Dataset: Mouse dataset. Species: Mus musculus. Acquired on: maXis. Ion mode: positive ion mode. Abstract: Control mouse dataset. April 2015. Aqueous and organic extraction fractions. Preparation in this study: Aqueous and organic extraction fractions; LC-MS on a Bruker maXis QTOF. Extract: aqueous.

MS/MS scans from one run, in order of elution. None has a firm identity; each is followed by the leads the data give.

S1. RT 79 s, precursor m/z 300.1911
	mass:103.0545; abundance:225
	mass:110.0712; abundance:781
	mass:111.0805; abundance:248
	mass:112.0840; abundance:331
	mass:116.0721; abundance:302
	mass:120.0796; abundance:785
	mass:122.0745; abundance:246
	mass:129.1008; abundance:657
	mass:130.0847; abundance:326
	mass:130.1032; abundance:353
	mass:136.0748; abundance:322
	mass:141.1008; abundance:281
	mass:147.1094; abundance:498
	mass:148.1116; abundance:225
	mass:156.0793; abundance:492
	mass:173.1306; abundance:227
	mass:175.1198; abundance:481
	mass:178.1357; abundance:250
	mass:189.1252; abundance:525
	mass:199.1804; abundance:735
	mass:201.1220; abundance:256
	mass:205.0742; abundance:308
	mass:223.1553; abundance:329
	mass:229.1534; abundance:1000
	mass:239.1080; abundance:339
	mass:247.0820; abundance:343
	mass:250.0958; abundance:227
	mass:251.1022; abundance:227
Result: Formula candidates: C14H26N3O4+, score 0.08. Fragments with one fitting formula: 111.0805 C7H11O+.

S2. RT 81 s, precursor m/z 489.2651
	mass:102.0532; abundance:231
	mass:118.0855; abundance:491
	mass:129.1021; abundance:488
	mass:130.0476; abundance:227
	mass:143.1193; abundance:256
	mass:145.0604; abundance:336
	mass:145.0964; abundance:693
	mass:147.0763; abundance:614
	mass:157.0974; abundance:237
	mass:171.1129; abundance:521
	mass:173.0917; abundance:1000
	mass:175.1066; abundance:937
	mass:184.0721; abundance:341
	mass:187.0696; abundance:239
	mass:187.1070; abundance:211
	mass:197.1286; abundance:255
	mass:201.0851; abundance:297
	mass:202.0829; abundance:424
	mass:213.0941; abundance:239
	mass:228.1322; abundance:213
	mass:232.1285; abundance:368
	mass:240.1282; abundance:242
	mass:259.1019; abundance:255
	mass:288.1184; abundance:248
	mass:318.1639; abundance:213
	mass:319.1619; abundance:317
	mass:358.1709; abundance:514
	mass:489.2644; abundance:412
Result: Fragments with one fitting formula: 145.0964 C6H13N2O2+, 145.0604 C5H9N2O3+, 118.0855 C5H12NO2+.

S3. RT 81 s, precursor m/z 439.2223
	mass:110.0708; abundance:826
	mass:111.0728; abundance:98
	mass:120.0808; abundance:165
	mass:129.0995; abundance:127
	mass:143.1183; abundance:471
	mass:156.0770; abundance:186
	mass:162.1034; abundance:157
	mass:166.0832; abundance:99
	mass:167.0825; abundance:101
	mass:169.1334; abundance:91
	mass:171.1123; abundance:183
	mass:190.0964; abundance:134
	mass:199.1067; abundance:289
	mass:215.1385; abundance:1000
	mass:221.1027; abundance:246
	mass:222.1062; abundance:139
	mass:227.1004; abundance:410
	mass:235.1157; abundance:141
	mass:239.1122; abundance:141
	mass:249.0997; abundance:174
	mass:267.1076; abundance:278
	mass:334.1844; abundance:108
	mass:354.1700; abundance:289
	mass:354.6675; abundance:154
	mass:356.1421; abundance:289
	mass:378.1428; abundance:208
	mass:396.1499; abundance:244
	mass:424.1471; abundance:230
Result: Fragments with one fitting formula: 143.1183 C7H15N2O+, 110.0708 C5H8N3+.

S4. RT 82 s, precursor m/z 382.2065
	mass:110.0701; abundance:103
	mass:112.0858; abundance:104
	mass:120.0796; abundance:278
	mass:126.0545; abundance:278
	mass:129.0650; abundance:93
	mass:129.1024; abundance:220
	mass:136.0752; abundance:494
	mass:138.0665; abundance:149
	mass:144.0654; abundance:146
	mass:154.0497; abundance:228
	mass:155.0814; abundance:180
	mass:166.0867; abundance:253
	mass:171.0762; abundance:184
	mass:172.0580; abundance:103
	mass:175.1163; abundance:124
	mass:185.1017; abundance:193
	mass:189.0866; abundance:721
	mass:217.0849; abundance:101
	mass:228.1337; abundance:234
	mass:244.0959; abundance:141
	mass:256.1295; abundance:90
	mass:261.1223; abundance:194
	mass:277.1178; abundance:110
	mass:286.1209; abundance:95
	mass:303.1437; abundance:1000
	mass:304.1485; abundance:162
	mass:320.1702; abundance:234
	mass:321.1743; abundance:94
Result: Fragments with one fitting formula: 144.0654 C6H10NO3+, 129.0650 C5H9N2O2+.

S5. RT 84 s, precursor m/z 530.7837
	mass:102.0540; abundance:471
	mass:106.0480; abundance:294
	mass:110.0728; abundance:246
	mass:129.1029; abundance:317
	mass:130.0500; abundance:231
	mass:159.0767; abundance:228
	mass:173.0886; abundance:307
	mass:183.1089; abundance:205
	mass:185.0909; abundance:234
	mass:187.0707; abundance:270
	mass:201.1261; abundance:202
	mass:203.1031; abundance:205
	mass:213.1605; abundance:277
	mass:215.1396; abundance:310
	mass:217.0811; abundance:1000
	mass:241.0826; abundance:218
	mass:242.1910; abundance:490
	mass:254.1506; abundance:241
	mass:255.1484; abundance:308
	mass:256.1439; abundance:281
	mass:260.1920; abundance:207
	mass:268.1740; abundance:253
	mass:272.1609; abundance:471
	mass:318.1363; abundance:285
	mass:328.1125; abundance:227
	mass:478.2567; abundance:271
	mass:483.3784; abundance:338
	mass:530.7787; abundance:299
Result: Fragments with one fitting formula: 130.0500 C5H8NO3+, 102.0540 C4H8NO2+.

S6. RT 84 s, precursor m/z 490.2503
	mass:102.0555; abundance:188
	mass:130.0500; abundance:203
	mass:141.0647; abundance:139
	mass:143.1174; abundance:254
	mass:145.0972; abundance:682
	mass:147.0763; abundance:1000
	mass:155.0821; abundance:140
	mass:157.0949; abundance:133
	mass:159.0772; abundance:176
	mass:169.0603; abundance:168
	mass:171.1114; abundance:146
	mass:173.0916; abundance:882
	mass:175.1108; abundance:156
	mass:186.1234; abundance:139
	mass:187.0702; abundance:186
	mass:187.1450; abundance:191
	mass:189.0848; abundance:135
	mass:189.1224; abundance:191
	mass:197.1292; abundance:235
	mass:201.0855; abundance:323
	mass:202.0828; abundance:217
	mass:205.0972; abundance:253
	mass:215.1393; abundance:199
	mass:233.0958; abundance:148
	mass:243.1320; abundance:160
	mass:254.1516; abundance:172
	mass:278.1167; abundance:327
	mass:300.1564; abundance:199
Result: Fragments with one fitting formula: 169.0603 C7H9N2O3+, 130.0500 C5H8NO3+, 102.0555 C4H8NO2+.

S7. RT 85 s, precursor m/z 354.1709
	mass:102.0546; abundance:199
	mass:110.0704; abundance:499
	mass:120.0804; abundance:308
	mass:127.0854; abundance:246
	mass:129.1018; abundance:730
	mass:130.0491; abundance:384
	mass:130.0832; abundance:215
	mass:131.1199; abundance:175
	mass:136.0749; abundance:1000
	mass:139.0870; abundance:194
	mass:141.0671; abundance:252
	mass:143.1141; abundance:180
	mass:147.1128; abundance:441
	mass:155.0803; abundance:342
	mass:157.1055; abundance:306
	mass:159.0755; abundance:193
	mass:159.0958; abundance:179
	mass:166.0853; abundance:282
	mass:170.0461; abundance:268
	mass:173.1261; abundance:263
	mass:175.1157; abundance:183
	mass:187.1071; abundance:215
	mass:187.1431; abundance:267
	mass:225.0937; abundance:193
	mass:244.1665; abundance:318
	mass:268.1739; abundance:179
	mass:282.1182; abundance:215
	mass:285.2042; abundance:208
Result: Fragments with one fitting formula: 139.0870 C7H11N2O+, 130.0491 C5H8NO3+, 110.0704 C5H8N3+, 102.0546 C4H8NO2+.

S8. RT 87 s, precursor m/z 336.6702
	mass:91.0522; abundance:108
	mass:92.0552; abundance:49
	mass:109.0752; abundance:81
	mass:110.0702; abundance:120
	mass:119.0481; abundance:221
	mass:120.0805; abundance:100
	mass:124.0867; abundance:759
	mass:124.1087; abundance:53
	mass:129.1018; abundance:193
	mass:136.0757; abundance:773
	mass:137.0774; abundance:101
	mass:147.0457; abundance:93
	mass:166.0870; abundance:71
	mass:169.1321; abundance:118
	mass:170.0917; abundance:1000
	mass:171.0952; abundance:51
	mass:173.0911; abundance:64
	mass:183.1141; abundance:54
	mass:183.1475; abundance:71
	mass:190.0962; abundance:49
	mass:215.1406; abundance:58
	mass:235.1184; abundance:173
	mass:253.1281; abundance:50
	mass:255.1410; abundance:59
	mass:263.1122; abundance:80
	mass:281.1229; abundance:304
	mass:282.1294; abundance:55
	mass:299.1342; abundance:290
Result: Fragments with one fitting formula: 136.0757 C8H10NO+, 109.0752 C6H9N2+.
